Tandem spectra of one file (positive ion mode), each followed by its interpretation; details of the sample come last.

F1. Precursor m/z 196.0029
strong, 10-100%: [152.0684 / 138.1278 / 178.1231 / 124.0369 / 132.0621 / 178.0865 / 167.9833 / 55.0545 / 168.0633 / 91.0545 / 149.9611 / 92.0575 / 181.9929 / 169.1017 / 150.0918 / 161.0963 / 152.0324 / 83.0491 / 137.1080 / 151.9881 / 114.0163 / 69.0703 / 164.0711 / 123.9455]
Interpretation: Reads as inorganic or metal-containing ion. A better scan would help confirm this. Estimated probability 0.78. It comes off at 7.0 min.

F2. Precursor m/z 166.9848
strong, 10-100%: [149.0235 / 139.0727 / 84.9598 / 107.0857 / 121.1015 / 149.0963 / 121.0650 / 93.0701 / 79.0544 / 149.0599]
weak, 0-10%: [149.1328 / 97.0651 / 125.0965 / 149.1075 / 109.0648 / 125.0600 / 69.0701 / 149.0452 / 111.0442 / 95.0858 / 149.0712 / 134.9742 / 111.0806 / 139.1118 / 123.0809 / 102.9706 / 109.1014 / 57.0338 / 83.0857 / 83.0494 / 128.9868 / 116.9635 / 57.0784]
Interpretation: No confident match or formula. It comes off at 7.0 min.

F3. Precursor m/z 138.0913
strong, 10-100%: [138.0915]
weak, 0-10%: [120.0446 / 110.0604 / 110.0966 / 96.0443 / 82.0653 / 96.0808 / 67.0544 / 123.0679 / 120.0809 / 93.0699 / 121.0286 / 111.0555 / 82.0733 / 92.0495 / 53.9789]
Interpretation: Ion formula C8H12NO+; adduct and structure open. Estimated probability 0.97. It comes off at 7.0 min.
Assigned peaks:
  67.0544 = C5H7+ loss of C3H5NO
  82.0653 = C5H8N+ loss of C3H4O
  92.0495 = C6H6N+ loss of C2H6O
  93.0699 = C7H9+ loss of CH3NO
  96.0443 = C5H6NO+ loss of C3H6
  96.0808 = C6H10N+ loss of C2H2O
  110.0604 = C6H8NO+ loss of C2H4
  110.0966 = C7H12N+ loss of CO
  120.0809 = C8H10N+ loss of H2O
  123.0679 = C7H9NO+•
  138.0915 = precursor

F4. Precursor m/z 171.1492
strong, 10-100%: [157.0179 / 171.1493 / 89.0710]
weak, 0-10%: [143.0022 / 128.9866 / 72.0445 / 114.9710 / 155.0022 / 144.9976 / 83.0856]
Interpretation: Tentative composition C9H19N2O+. Much of the strong signal is not assigned to this ion. It comes off at 7.0 min.

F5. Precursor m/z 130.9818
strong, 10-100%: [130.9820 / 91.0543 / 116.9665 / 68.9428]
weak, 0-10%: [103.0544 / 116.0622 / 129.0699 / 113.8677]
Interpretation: Unknown. It comes off at 7.0 min.

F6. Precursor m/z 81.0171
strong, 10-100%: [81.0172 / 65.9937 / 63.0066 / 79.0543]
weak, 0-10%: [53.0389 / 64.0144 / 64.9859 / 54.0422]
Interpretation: Losses from the precursor: H2O to 63.0066. It comes off at 7.1 min.

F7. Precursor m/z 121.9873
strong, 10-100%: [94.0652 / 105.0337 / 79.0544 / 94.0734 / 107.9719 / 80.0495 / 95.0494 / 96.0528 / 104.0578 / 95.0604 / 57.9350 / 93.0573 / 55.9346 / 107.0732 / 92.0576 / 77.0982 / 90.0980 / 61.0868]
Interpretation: No annotation. It comes off at 7.1 min.

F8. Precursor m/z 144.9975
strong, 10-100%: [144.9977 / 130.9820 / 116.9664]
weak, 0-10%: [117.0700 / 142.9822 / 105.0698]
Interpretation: Reads as inorganic or metal-containing ion. Estimated probability 0.80. It comes off at 7.1 min.

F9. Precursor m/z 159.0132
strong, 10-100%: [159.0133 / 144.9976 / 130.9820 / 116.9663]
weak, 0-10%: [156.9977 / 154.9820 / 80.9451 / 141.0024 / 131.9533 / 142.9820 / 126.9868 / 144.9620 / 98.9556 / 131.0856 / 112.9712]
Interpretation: Reads as inorganic or metal-containing ion. A better scan would help confirm this. Estimated probability 0.78. It comes off at 7.1 min.

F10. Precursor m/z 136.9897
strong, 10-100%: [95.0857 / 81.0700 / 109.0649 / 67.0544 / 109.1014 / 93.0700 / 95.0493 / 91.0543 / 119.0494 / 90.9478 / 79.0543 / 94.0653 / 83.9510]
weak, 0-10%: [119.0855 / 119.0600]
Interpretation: Reads as iron adduct ion (FeC2H9O3+). A better scan would help confirm this. Estimated probability 0.95. It comes off at 7.1 min.

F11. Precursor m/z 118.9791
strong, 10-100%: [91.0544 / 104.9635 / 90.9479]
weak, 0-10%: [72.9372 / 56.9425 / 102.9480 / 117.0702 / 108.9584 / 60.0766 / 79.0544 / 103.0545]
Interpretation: Losses from the precursor: C2H4 to 90.9479. It comes off at 7.1 min.

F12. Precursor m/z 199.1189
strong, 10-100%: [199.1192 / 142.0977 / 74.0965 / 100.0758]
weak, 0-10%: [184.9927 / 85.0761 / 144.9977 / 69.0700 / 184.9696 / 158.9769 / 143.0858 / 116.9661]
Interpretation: Tentatively Mebicar, CN1C(=O)N(C)C2C1N(C)C(=O)N2C (C8H14N4O2, [M+H]+). Class: Azolidines. Estimated probability 0.68. It comes off at 7.1 min.
Assigned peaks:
  74.0965 = C4H12N+
  85.0761 = C4H9N2+
  100.0758 = C5H10NO+ loss of C3H5N3O
  142.0977 = C6H12N3O+ loss of C2H3NO
  199.1192 = precursor
Ranked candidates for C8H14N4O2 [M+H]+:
  Mebicar, CN1C(=O)N(C)C2C1N(C)C(=O)N2C (68%)
  none of these (32%)

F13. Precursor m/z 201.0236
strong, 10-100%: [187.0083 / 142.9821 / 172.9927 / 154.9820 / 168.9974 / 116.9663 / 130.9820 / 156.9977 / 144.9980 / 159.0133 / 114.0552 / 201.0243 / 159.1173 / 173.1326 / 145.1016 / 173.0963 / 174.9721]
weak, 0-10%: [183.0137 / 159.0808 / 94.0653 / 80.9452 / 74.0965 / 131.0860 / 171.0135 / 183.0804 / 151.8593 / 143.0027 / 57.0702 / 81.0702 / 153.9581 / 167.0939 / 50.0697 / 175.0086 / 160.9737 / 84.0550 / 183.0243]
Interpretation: Losses from the precursor: C2H4 to 172.9927, CH4O to 168.9974, C2H2O to 159.0133, C2H6O to 154.9820. Low-mass fragments fit 81.0702 C6H9+. It comes off at 7.1 min.

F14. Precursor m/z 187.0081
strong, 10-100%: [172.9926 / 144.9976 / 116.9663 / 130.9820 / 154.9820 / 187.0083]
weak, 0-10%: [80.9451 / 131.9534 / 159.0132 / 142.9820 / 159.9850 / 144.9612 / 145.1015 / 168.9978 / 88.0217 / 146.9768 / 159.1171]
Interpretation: Losses from the precursor: CH4O to 154.9820, C2H2O to 144.9976. It comes off at 7.1 min.

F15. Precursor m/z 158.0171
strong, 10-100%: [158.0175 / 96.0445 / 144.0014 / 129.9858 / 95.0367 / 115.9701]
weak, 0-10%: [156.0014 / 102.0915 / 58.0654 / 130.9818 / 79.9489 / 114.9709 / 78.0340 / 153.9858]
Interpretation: Losses from the precursor: C2H4 to 129.9858, C3H6 to 115.9701. It comes off at 7.1 min.

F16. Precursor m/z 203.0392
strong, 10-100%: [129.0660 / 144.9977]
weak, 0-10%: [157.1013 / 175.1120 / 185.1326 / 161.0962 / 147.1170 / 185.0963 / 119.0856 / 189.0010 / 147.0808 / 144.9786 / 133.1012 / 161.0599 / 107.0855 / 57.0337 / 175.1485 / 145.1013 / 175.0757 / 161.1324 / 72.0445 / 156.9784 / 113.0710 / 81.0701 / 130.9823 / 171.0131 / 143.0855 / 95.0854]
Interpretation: No annotation. It comes off at 7.1 min.

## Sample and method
Instrument: Q Exactive HF
Method: LC-HRMS Q Exactive HF, positive mode
Setting: river, Luxembourg monitoring
Material: river surface water
Extract: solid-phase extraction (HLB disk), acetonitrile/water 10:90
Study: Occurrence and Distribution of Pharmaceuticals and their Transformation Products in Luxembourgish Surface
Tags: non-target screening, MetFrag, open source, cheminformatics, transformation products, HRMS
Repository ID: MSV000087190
